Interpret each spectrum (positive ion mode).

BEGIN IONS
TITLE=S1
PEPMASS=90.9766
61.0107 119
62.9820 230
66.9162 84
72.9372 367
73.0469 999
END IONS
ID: Likely siloxane background ion. Elutes at 82 s.

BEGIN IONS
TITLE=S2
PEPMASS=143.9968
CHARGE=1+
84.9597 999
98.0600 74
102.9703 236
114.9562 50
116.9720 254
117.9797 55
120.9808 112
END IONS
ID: Likely inorganic or metal-containing ion. Elutes at 80 s.

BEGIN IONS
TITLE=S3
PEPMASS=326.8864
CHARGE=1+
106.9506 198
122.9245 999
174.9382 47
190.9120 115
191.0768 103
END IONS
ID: Likely inorganic or metal-containing ion. Elutes at 82 s.

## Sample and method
Organism or sample type: Homo sapiens
Preparation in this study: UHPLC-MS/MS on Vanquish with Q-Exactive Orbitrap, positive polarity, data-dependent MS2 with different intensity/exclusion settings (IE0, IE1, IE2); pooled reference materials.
Material: breast milk
Method: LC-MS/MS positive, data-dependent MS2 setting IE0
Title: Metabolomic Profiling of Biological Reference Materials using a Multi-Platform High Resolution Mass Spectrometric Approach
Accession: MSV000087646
